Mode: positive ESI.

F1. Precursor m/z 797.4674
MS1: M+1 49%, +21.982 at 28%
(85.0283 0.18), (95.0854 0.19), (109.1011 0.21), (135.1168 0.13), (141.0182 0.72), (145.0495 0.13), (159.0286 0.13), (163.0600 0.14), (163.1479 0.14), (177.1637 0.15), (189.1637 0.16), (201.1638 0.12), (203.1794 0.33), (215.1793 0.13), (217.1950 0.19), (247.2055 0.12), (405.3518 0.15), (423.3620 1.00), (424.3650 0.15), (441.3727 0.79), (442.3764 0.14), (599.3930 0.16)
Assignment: [M+H]+ of C42H68O14; a weak lead is Soyasaponin III, CC1(C)CC(O)C2(C)CCC3(C)C(=CCC4C5(C)CCC(OC6OC(C(=O)O)C(O)C(O)C6OC6OC(CO)C(O)C(O)C6O)C(C)(CO)C5CCC43C)C2C1 or something close to it. Retention time: 4.5 min. Collision energy 30.
Structure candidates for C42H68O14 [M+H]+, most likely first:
Soyasaponin III, CC1(C)CC(O)C2(C)CCC3(C)C(=CCC4C5(C)CCC(OC6OC(C(=O)O)C(O)C(O)C6OC6OC(CO)C(O)C(O)C6O)C(C)(CO)C5CCC43C)C2C1 0.29
something else 0.71
Annotated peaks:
85.0283 C4H5O2+
95.0854 C7H11+
109.1011 C8H13+
135.1168 C10H15+
141.0182 C6H5O4+
145.0495 C6H9O4+
159.0286 C6H7O5+
163.0600 C6H11O5+
163.1479 C12H19+
177.1637 C13H21+
189.1637 C14H21+
201.1638 C15H21+
203.1794 C15H23+
215.1793 C16H23+
217.1950 C16H25+
247.2055 C17H27O+
405.3518 C30H45+
423.3620 C30H47O+
441.3727 C30H49O2+
599.3930 C36H55O7+ (C6H14O7 lost)

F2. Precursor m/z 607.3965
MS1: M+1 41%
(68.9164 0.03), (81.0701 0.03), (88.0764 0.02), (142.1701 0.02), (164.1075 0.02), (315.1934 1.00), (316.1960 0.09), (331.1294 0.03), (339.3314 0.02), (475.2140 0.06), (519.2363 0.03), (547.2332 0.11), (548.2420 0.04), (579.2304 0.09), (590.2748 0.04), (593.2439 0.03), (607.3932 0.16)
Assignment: Ranked ion formulas (unconfirmed): C31H60O9P+ 0.53. The first would be C31H59O9P as [M+H]+. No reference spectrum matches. Retention time: 4.5 min. Collision energy 30.

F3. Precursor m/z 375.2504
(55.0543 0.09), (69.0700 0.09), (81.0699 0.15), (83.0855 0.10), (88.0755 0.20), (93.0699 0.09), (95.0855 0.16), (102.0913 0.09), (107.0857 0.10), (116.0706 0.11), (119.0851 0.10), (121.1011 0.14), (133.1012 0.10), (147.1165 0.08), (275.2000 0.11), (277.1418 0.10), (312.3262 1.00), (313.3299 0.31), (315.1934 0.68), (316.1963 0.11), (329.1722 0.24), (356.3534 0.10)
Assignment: Fragments with one fitting formula: 147.1165 C11H15+, 133.1012 C10H13+, 121.1011 C9H13+, 119.0851 C9H11+, 116.0706 C5H10NO2+, 107.0857 C8H11+, 102.0913 C5H12NO+, 95.0855 C7H11+, 93.0699 C7H9+, 88.0755 C4H10NO+, 83.0855 C6H11+, 81.0699 C6H9+, 69.0700 C5H9+, 55.0543 C4H7+. Formula: undetermined. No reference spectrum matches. The spectrum may be mixed. Retention time: 4.5 min. Collision energy 30.

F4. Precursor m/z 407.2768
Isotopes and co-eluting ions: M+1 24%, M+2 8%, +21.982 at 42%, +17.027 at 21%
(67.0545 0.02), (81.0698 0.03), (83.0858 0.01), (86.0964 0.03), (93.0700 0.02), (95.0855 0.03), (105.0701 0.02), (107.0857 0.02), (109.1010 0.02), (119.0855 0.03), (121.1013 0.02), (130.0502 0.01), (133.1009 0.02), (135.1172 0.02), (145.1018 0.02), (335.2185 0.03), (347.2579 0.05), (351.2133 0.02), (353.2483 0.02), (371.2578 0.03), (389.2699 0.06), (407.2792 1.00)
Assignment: Mass differences fit C4H8 to 351.2133. Fragments with one fitting formula: 135.1172 C10H15+, 133.1009 C10H13+, 130.0502 C5H8NO3+, 121.1013 C9H13+, 119.0855 C9H11+, 109.1010 C8H13+, 107.0857 C8H11+, 105.0701 C8H9+, 95.0855 C7H11+, 93.0700 C7H9+, 86.0964 C5H12N+, 83.0858 C6H11+, 81.0698 C6H9+, 67.0545 C5H7+. Often a marker: 86.0964 (leucine or isoleucine immonium); isomers are possible. Formula: undetermined. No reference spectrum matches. Retention time: 4.5 min. Collision energy 30.

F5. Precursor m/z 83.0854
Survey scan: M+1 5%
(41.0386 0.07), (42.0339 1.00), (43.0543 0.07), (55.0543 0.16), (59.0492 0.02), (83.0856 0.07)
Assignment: Composition C6H11+; not identified further. Possibly formed in the source. Much of the strong signal is not assigned to this ion. Retention time: 4.5 min. Collision energy 30.

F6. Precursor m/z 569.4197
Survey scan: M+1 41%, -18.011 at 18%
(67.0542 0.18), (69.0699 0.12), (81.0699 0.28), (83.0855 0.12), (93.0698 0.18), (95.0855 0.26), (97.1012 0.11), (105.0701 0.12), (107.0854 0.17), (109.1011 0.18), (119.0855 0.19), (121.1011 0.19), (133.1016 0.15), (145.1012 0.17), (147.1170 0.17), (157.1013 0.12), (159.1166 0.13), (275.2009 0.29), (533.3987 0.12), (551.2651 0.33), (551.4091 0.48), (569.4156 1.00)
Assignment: Mass differences fit H2O to 551.4091, 2 H2O to 533.3987. Fragments with one fitting formula: 159.1166 C12H15+, 157.1013 C12H13+, 147.1170 C11H15+, 145.1012 C11H13+, 133.1016 C10H13+, 121.1011 C9H13+, 119.0855 C9H11+, 109.1011 C8H13+, 107.0854 C8H11+, 105.0701 C8H9+, 97.1012 C7H13+, 95.0855 C7H11+, 93.0698 C7H9+, 83.0855 C6H11+, 81.0699 C6H9+, 69.0699 C5H9+, 67.0542 C5H7+. Formula: undetermined. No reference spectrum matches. Retention time: 4.5 min. Collision energy 30.

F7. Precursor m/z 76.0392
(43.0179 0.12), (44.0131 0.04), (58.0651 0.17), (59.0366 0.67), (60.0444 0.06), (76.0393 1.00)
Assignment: Ion C2H6NO2+, likely [M+H]+ of C2H5NO2; structure open. Retention time: 4.5 min. Collision energy 30.
Structure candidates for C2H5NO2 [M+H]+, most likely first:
Acetohydroxamic acid, CC(=O)NO 0.17
aci-nitroethane, CC=[N+]([O-])O 0.14
1-hydroperoxyethenamine, C=C(N)OO 0.03
something else 0.66
Annotated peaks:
44.0131 CH2NO+ (CH4O lost)
76.0393 precursor

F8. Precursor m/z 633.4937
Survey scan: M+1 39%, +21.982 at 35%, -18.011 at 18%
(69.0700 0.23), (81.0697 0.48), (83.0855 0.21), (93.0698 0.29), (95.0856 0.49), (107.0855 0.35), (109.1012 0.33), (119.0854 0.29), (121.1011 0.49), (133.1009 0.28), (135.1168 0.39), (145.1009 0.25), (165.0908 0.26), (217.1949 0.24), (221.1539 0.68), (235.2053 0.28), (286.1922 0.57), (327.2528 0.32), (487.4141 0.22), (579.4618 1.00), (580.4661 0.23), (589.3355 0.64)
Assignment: Mass differences fit 3 H2O to 579.4618. Fragments with one fitting formula: 145.1009 C11H13+, 135.1168 C10H15+, 133.1009 C10H13+, 121.1011 C9H13+, 119.0854 C9H11+, 109.1012 C8H13+, 107.0855 C8H11+, 95.0856 C7H11+, 93.0698 C7H9+, 83.0855 C6H11+, 81.0697 C6H9+, 69.0700 C5H9+. Formula: undetermined. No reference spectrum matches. Retention time: 4.5 min. Collision energy 30.

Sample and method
Source: Medicago sativa (alfalfa silage)
MS platform: Thermo Orbitrap Exploris 120
Treatment: no inoculation (water spray control)
Material: alfalfa silage
Method: positive mode
This injection: chromatography: Reversed phase; Phenomenex Kinetex HILIC (50 x 2.1 mm, 2.6 μm); factor: No inoculation; sample source: CK Silage
Dataset: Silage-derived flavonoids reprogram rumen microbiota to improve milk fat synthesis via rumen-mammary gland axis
